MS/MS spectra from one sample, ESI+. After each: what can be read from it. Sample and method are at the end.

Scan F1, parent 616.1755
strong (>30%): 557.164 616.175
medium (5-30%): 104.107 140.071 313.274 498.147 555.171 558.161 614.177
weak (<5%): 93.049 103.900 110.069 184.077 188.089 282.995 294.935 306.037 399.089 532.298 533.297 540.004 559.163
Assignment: By mass alone: 104.107 C5H14NO+. No confident formula. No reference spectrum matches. RT = 8.4 min

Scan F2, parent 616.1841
strong (>30%): 557.170 [C24H31NO14+•] 616.185 [C26H34NO16+ (precursor)]
medium (5-30%): 104.108 [C5H14NO+] 122.064 137.060 [C8H9O2+] 184.074 [C12H10NO+] 187.243 188.095 282.003 282.990 [C7H7O12+] 284.007 [C3H10NO14+] 301.001 [C7H9O13+] 313.277 334.173 459.027 [C16H13NO15+•] 471.163 [C25H27O9+ (loss of CH7NO7)] 496.287 498.153 [C19H30O15+•] 555.172 [C25H31O14+ (loss of CH3NO2)] 557.228 558.175 614.193
Assignment: Tentative composition C26H34NO16+. Confidence 0.52. RT = 8.5 min

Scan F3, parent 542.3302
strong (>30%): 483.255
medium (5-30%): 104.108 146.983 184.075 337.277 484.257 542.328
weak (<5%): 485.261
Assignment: Mass differences fit C3H9N to 483.255. By mass alone: 104.108 C5H14NO+. No confident formula. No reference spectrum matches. RT = 8.5 min

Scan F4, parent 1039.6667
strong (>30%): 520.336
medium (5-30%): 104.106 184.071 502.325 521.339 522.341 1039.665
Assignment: The ion is C52H101N2O14P2+. Another ion of the same compound would help confirm this. Much of the strong signal is not assigned to this ion. RT = 8.5 min

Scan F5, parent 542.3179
strong (>30%): 184.071 483.244 [C23H41NaO7P+ (loss of C3H9N)]
medium (5-30%): 104.105 [C5H14NO+] 124.998 146.980 [C2H5NaO4P+] 337.270 484.248 526.322 542.316 [C26H50NNaO7P+ (precursor)]
weak (<5%): 185.074
Assignment: Tentative composition C26H50NNaO7P+. Likely class: Glycerophospholipids. Confidence 0.87. RT = 8.5 min

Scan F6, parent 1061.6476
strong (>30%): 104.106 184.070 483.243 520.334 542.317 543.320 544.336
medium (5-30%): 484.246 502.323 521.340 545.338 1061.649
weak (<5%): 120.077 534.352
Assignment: Tentative composition C52H100N2NaO14P2+. Much of the strong signal is not assigned to this ion. RT = 8.5 min

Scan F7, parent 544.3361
strong (>30%): 184.071 [C5H15NO4P+]
medium (5-30%): 104.105 [C5H14NO+] 124.999 [C2H6O4P+] 185.074 483.243 544.335 [C28H51NO7P+ (precursor)]
Assignment: Probably LPC 20:4, C28H50NO7P, as [M+H]+. Confidence 0.89. RT = 8.5 min

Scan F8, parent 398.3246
strong (>30%): 296.293 [C19H38NO+ (loss of C4H6O3)] 398.325 [C23H44NO4+ (precursor)]
medium (5-30%): 103.042 113.046 115.961 121.100 [C9H13+] 125.963 133.901 136.929 144.101 [C7H14NO2+] 149.131 [C11H17+] 155.087 219.202 227.925 228.935 237.220 [C16H29O+ (loss of C7H15NO3)] 239.235 [C16H31O+ (loss of C7H13NO3)] 272.933 278.926 297.295 298.306 339.254 [C20H35O4+ (loss of C3H9N)]
Assignment: Tentative composition C23H44NO4+. Confidence 0.56. RT = 8.6 min

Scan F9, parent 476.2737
strong (>30%): 313.272 [C19H37O3+ (loss of C2H7NNaO4P)] 433.231 [C19H39NaO7P+ (loss of C2H5N)]
medium (5-30%): 98.985 120.964 152.053 164.009 173.017 176.987 195.002 [C3H9NaO6P+] 290.936 306.283 314.272 337.273 338.280 [C17H41NO3P+ (loss of C4H3NaO4)] 353.263 [C19H38NaO4+ (loss of C2H6NO3P)] 415.221 [C19H37NaO6P+ (loss of C2H7NO)] 416.225 430.154 434.234 435.234 449.200 476.274 [C21H44NNaO7P+ (precursor)]
Assignment: Probably LPE 16:0, C21H44NO7P, as [M+Na]+. Confidence 0.90. RT = 8.7 min

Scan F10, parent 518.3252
strong (>30%): 104.107 [C5H14NO+] 184.074 [C12H10NO+] 459.251
medium (5-30%): 146.982 313.275 314.278 460.254 518.324 [C24H50NNaO7P+ (precursor)]
weak (<5%): 124.999 461.254
Assignment: The ion is C24H50NNaO7P+. Likely class: Glycerophospholipids. Confidence 0.97. RT = 8.7 min

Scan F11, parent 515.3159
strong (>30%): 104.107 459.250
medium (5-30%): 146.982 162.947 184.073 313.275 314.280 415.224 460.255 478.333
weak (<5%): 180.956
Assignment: Mass differences fit C4H8 to 459.250. By mass alone: 104.107 C5H14NO+. No confident formula. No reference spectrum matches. RT = 8.7 min

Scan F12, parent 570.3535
strong (>30%): 184.072 [C5H15NO4P+] 509.260
medium (5-30%): 104.105 [C5H14NO+] 125.001 140.069 [C7H10NO2+] 146.980 166.062 [C5H13NO3P+] 185.077 339.294 385.276 387.289 510.261 568.329 570.354 [C30H53NO7P+ (precursor)]
weak (<5%): 105.114 173.024 176.116 239.125 [C13H19O4+] 276.061 [C10H15NO6P+] 313.273 [C19H37O3+] 511.273 553.346
Assignment: C30H53NO7P+; most likely C30H52NO7P as [M+H]+. No structure assigned. Likely class: Glycerophospholipids. Confidence 0.80. RT = 8.8 min

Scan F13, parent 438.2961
strong (>30%): 266.282 [C18H36N+ (loss of C3H9O6P)] 284.293 [C18H38NO+ (loss of C3H7O5P)]
medium (5-30%): 141.957 155.011 267.287 285.296 364.262 438.292 [C21H45NO6P+ (precursor)]
weak (<5%): 98.095 [C6H12N+] 116.986 136.017 137.988 169.021 299.300 353.187
Assignment: Tentatively the lipid LPE O-16:1 (C21H44NO6P, [M+H]+). A better scan would help confirm this. Confidence 0.60. RT = 8.8 min

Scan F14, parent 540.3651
strong (>30%): 184.073 [C5H15NO4P+] 540.362 [C26H55NO8P+ (precursor)]
medium (5-30%): 104.106 [C5H14NO+] 125.004 146.981 181.031 184.014 [C7H7NO3P+] 185.076 200.042 204.998 208.150 211.033 239.121 256.133 [C16H18NO2+] 258.107 [C8H21NO6P+] 313.324 339.287 [C21H39O3+] 357.317 449.181 483.247 485.263 522.496
Assignment: Tentative composition C26H55NO8P+. Likely class: Glycerophospholipids. Confidence 0.80. RT = 8.8 min

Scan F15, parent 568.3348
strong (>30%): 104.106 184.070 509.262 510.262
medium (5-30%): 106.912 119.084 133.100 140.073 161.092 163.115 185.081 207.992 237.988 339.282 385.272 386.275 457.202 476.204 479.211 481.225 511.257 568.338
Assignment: Tentative composition C30H51NO7P+. A better scan would help confirm this. RT = 8.8 min

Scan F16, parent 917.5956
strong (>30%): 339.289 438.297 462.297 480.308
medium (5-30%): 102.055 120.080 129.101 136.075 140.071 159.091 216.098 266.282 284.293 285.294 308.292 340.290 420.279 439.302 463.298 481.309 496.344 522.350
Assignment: By mass alone: 102.055 C4H8NO2+. No confident formula. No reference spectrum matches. RT = 8.9 min

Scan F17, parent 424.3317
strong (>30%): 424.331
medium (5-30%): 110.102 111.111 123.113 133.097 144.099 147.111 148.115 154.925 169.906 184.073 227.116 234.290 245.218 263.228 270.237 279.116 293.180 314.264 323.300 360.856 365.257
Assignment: Mass differences fit C3H9N to 365.257. By mass alone: 147.111 C6H15N2O2+. No confident formula. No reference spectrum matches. RT = 8.9 min

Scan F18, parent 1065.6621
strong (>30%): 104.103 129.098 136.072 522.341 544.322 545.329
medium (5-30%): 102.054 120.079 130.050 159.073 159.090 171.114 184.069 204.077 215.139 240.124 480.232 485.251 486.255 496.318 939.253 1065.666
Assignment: By mass alone: 159.090 C10H11N2+, 130.050 C5H8NO3+, 102.054 C4H8NO2+. No confident formula. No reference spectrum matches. RT = 9.0 min

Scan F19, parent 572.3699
strong (>30%): 184.073 [C5H15NO4P+]
medium (5-30%): 98.986 104.107 [C5H14NO+] 155.009 [C3H8O5P+] 185.074 313.272 [C19H37O3+] 314.276 572.367 [C30H55NO7P+ (precursor)]
weak (<5%): 124.999 [C2H6O4P+] 554.372
Assignment: Tentatively the lipid LPC 22:4 (C30H54NO7P, [M+H]+). Confidence 0.68. RT = 9.1 min

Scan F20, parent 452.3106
strong (>30%): 280.298 [C19H38N+ (loss of C3H9O6P)]
medium (5-30%): 79.000 112.998 [CH6O4P+] 115.048 142.026 [C2H9NO4P+] 142.159 [C9H20N+] 155.010 [C3H8O5P+] 164.160 167.040 169.022 171.119 194.051 278.720 281.305 282.307 298.308 [C19H40NO+ (loss of C3H7O5P)] 299.320 313.221 313.264 341.302 [C21H41O3+ (loss of CH6NO3P)] 378.274 [C19H41NO4P+ (loss of C3H6O2)] 434.293
Assignment: Tentatively the lipid LPE O-17:1 (C22H46NO6P, [M+H]+). Confidence 0.59. RT = 9.2 min

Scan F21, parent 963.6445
strong (>30%): 341.305 482.325
medium (5-30%): 342.309 421.271 464.313 465.317 483.327
weak (<5%): 129.102 198.055 [C12H8NO2+] 310.309 [C20H40NO+]
Assignment: Tentative composition C46H97N2O14P2+. A better scan would help confirm this. Confidence 0.83. RT = 9.4 min

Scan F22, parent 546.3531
strong (>30%): 104.107 [C5H14NO+] 487.279 [C23H45NaO7P+ (loss of C3H9N)]
medium (5-30%): 146.981 [C2H5NaO4P+] 184.071 247.205 [C17H27O+] 341.305 [C21H41O3+] 488.282 546.353 [C26H54NNaO7P+ (precursor)]
weak (<5%): 152.053 236.987 291.235 459.248 [C21H41NaO7P+ (loss of C5H13N)] 489.282 543.842
Assignment: Tentatively the lipid LPC 18:0 (C26H54NO7P, [M+Na]+). Confidence 0.56. RT = 9.4 min

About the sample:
Source: Homo sapiens
Acquired on: maXis
Material: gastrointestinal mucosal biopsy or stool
Method: aqueous extract, maXis
Study: Human dataset
MassIVE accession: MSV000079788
